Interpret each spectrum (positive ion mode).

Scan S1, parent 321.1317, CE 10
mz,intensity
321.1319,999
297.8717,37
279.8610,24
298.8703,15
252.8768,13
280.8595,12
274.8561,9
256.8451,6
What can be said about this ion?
Tentative composition C12H26KO7+. This ion alone may not settle the call.

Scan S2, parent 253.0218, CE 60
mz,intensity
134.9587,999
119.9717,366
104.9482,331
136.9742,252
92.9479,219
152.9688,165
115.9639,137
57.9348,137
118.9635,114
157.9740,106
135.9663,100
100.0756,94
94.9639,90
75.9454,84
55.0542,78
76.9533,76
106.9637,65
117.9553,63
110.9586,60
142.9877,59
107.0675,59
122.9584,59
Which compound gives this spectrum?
Reads as inorganic or metal-containing ion.

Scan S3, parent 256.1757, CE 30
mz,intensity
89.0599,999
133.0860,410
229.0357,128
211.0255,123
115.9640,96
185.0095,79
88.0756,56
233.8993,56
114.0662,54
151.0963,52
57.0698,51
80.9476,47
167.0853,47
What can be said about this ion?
Tentative composition C10H26NO6+. The call may need more than this one scan.
Ranked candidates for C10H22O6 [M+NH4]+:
  pentaethylene glycol, OCCOCCOCCOCCOCCO: 55%
  other: 45%
Peak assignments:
  57.0698 C4H9+ loss of C6H17NO6
  89.0599 C4H9O2+ loss of C6H17NO4
  133.0860 C6H13O3+ loss of C4H13NO3
  151.0963 C6H15O4+ loss of C4H11NO2

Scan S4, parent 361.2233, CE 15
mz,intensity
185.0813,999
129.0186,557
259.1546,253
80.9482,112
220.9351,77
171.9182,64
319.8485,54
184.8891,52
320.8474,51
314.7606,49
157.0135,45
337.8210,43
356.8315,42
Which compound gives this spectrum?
[M+H]+ of C18H32O7; best candidate, uncertain: Tributyl citrate, CCCCOC(=O)CC(O)(CC(=O)OCCCC)C(=O)OCCCC.
Ranked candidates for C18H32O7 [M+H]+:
  Tributyl citrate, CCCCOC(=O)CC(O)(CC(=O)OCCCC)C(=O)OCCCC: 62%
  CCCCOC(=O)CC(O)(CC(=O)OCC(C)C)C(=O)OCCCC: 9%
  tris(2-methylpropyl) 2-hydroxypropane-1,2,3-tricarboxylate, CC(C)COC(=O)CC(O)(CC(=O)OCC(C)C)C(=O)OCC(C)C: 3%
  other: 26%
Peak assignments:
  129.0186 C5H5O4+
  157.0135 C6H5O5+
  185.0813 C9H13O4+ loss of C9H20O3
  259.1546 C13H23O5+ loss of C5H10O2

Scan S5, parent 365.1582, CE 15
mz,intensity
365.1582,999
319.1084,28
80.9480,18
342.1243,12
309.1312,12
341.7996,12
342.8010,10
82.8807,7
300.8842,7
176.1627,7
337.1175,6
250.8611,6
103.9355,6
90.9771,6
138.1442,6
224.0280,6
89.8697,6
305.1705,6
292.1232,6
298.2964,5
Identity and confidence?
Tentative composition C14H30KO8+. This ion alone may not settle the call.

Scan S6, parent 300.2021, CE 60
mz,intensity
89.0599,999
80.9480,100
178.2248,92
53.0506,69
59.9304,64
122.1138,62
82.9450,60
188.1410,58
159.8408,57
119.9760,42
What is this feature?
[M+NH4]+ of C12H26O7; best candidate, uncertain: Hexaethylene glycol, OCCOCCOCCOCCOCCOCCO. A better scan would help confirm this.
Ranked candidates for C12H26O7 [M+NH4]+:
  Hexaethylene glycol, OCCOCCOCCOCCOCCOCCO: 52%
  other: 48%
Peak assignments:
  89.0599 C4H9O2+

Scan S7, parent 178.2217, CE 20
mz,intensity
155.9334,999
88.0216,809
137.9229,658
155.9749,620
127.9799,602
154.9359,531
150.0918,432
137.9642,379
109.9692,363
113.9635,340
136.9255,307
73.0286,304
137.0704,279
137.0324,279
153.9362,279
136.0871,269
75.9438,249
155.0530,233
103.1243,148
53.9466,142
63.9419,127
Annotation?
Unknown.

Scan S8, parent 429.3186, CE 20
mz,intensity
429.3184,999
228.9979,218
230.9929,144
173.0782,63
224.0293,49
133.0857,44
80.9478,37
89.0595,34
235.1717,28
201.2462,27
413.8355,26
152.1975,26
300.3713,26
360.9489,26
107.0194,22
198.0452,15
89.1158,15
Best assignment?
Small ions: 133.0857 C6H13O3+, 89.0595 C4H9O2+.

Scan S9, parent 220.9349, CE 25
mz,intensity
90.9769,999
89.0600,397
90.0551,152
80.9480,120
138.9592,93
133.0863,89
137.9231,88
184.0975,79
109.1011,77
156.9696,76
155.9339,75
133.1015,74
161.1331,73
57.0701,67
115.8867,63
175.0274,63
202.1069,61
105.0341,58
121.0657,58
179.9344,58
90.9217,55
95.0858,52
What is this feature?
Reads as inorganic or metal-containing ion. A better scan would help confirm this.

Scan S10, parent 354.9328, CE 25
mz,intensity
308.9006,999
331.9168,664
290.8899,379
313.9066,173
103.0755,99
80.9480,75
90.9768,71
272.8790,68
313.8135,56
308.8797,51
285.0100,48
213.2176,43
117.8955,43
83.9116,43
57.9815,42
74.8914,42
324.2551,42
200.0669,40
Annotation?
Reads as inorganic or metal-containing ion.

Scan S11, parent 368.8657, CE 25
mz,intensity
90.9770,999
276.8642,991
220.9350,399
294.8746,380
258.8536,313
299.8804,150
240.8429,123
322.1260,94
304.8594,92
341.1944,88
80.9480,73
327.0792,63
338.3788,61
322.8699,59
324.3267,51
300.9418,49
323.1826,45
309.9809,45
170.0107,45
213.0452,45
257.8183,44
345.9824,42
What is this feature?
Reads as inorganic or metal-containing ion.

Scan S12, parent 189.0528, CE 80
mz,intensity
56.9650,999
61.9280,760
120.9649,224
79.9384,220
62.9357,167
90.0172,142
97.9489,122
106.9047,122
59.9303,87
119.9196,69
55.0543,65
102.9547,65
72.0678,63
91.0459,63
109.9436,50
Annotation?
Reads as inorganic or metal-containing ion.

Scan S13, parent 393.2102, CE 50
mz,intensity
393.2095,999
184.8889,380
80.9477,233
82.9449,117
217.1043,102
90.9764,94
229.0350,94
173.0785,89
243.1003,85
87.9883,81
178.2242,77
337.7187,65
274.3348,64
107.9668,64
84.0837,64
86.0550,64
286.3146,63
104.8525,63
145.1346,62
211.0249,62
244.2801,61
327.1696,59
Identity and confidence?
Composition C16H34NaO9+; not identified further. This ion alone may not settle the call.

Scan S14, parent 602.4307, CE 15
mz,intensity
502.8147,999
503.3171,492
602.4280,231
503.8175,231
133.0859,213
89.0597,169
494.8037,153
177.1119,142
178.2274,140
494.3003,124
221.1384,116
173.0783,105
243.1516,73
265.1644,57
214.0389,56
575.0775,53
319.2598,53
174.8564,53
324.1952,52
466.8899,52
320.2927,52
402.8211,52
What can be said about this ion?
Small ions: 133.0859 C6H13O3+, 89.0597 C4H9O2+.

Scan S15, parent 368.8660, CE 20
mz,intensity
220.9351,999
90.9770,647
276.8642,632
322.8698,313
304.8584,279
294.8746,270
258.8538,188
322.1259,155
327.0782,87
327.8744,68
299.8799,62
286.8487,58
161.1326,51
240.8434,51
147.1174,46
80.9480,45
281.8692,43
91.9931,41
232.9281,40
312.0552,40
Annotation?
Reads as inorganic or metal-containing ion.

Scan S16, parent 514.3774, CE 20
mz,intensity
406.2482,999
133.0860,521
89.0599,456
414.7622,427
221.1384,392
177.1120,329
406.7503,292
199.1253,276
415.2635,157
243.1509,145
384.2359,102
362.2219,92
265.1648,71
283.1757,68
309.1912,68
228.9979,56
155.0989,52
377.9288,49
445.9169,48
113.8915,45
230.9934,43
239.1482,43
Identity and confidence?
Small ions: 133.0860 C6H13O3+, 89.0599 C4H9O2+.

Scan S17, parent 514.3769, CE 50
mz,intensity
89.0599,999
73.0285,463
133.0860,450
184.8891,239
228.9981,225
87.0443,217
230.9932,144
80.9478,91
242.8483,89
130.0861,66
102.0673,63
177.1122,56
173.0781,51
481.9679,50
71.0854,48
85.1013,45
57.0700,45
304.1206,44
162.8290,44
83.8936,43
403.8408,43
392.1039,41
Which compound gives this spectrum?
Small ions: 133.0860 C6H13O3+, 130.0861 C6H12NO2+, 89.0599 C4H9O2+, 87.0443 C4H7O2+, 73.0285 C3H5O2+.

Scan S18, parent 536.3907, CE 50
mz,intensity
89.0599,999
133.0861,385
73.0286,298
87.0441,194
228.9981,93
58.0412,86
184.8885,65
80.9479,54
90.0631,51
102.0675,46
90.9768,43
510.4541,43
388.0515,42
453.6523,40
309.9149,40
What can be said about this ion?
Small ions: 133.0861 C6H13O3+, 89.0599 C4H9O2+, 87.0441 C4H7O2+, 73.0286 C3H5O2+.

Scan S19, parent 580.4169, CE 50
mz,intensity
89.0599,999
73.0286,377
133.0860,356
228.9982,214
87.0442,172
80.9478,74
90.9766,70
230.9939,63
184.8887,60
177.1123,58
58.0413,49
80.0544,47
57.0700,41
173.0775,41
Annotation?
Small ions: 133.0860 C6H13O3+, 89.0599 C4H9O2+, 87.0442 C4H7O2+, 73.0286 C3H5O2+.

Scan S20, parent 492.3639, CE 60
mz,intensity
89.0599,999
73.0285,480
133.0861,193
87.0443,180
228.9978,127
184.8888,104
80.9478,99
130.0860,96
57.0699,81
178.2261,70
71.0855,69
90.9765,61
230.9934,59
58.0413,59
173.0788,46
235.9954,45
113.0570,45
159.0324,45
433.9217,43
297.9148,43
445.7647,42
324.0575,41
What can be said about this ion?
Small ions: 133.0861 C6H13O3+, 130.0860 C6H12NO2+, 89.0599 C4H9O2+, 87.0443 C4H7O2+, 73.0285 C3H5O2+, 71.0855 C5H11+, 57.0699 C4H9+.

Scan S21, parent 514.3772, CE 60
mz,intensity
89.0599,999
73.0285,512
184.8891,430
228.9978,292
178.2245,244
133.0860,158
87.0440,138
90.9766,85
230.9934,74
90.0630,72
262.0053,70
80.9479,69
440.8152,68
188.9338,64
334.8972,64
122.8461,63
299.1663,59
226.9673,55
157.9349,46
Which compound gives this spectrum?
Small ions: 133.0860 C6H13O3+, 89.0599 C4H9O2+, 87.0440 C4H7O2+, 73.0285 C3H5O2+.

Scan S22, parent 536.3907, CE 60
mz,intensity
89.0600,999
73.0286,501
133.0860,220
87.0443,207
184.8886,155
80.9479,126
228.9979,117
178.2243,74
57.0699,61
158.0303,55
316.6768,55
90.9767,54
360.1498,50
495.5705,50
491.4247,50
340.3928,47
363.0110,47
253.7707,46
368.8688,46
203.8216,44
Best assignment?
Small ions: 133.0860 C6H13O3+, 89.0600 C4H9O2+, 87.0443 C4H7O2+, 73.0286 C3H5O2+, 57.0699 C4H9+.

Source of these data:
Species named by the depositors: Homo sapiens
Data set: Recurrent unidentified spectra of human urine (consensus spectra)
